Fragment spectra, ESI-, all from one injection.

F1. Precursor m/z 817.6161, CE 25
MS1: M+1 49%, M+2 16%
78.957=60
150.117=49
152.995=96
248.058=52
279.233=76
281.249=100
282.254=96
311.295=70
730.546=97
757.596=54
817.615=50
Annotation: Probably PC O-36:2, C44H86NO7P, as [M+HCOO]-. The selected precursor is its M+1 isotope peak. Retention 10.9 min.

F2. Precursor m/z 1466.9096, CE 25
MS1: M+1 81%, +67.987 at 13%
76.884=8
87.007=38
101.023=11
113.023=15 "C3H3N3O2-•"
126.055=11
149.962=9
290.088=100 "C11H16NO8-"
322.838=13
336.719=11
501.853=10
677.217=12
957.487=12 "C39H77N2O24-"
1466.918=21 "C73H132N3O26- precursor"
Annotation: [M-H]- of C73H133N3O26; a weak lead is GM2 d20:1/22:0, CCCCCCCCCCCCCCCC=CC(O)C(COC1OC(CO)C(OC2OC(CO)C(OC3OC(CO)C(O)C(O)C3NC(C)=O)C(OC3(C(=O)O)CC(O)C(NC(C)=O)C(C(O)C(O)CO)O3)C2O)C(O)C1O)NC(=O)CCCCCCCCCCCCCCCCCCCCC or something close to it. Retention 11.0 min.
Ranked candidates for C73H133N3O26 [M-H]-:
  GM2 d18:1/24:0, CCCCCCCCCCCCCC=CC(O)C(COC1OC(CO)C(OC2OC(CO)C(OC3OC(CO)C(O)C(O)C3NC(C)=O)C(OC3(C(=O)O)CC(O)C(NC(C)=O)C(C(O)C(O)CO)O3)C2O)C(O)C1O)NC(=O)CCCCCCCCCCCCCCCCCCCCCCC 0.30
  GM2 d20:1/22:0, CCCCCCCCCCCCCCCC=CC(O)C(COC1OC(CO)C(OC2OC(CO)C(OC3OC(CO)C(O)C(O)C3NC(C)=O)C(OC3(C(=O)O)CC(O)C(NC(C)=O)C(C(O)C(O)CO)O3)C2O)C(O)C1O)NC(=O)CCCCCCCCCCCCCCCCCCCCC 0.07
  none of these 0.63

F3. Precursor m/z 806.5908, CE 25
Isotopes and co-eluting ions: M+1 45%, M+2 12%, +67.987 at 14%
89.022=17
101.023=11
113.024=7 "C5H5O3-"
119.033=10
122.023=6
168.042=9 "C4H11NO4P-"
232.746=6
255.233=100 "C16H31O2-"
281.247=8
281.975=7
282.252=9
283.265=38 "C18H35O2-"
501.658=6
508.340=10 "C25H51NO7P-"
644.602=34
746.582=46
Annotation: Best ion formula, uncertain: C43H85NO10P-. Retention 11.0 min.

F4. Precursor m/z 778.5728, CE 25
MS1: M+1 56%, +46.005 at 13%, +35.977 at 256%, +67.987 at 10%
191.883=5
255.232=28 "C16H31O2-"
329.249=7 "C22H33O2-"
333.281=21
359.296=100 "C24H39O2-"
436.284=8 "C21H43NO6P-"
441.420=4
450.159=5
634.479=6
718.565=10
778.579=30 "C45H81NO7P- precursor"
Annotation: Ion C45H81NO7P-, likely [M-H]- of C45H82NO7P; structure open. Class: Glycerophospholipids. This scan alone may not settle the call. Retention 11.0 min.

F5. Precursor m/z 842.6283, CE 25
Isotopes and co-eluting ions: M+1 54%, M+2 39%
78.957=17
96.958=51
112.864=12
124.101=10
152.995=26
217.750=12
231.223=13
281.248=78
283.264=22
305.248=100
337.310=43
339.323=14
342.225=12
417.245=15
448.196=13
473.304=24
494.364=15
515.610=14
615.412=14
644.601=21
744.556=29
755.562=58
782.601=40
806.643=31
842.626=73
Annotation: Tentatively the lipid PC O-38:3 (C46H88NO7P, [M+HCOO]-). Retention 11.0 min.

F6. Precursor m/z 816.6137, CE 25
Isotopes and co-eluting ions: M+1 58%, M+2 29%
78.957=22
152.995=58 "C3H6O5P-"
279.233=49 "C18H31O2-"
281.248=100 "C18H33O2-"
283.263=38
309.279=23 "C20H37O2-"
311.295=54 "C20H39O2-"
419.257=30 "C21H40O6P-"
447.287=37 "C23H44O6P-"
465.299=22 "C23H46O7P-"
685.562=24
729.543=94 "C41H78O8P-"
756.591=44 "C43H83NO7P-"
Annotation: Tentatively the lipid PC O-36:2 (C44H86NO7P, [M+HCOO]-). Retention 11.0 min.

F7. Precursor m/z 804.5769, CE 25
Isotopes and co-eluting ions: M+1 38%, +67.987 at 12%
197.871=3
255.233=30 "C16H31O2-"
267.233=8 "C17H31O2-"
281.249=100 "C18H33O2-"
281.280=6
283.264=12 "C18H35O2-"
309.282=5
355.265=11 "C24H35O2-"
359.295=15 "C24H39O2-"
374.247=3
462.303=4
549.143=4
604.355=4
744.560=32
Annotation: Probably PC 34:1, C42H82NO8P, as [M+HCOO]-. Retention 11.0 min.

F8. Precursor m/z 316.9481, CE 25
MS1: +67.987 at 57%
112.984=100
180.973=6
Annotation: Reads as inorganic or metal-containing ion. Retention 11.0 min.

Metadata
Species: Homo sapiens
Acquired on: Thermo Q Exactive Orbitrap
Study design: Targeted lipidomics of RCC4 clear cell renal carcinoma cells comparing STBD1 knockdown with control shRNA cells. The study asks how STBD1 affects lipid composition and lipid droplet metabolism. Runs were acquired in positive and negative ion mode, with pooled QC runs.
Method: negative ion mode
Medium: DMEM with 10% fetal bovine serum
Extract: methanol-chloroform lipid extraction
Genotype: STBD1 knockdown (shSTBD1)
Strain: RCC4
Material: renal cancer cells
Study: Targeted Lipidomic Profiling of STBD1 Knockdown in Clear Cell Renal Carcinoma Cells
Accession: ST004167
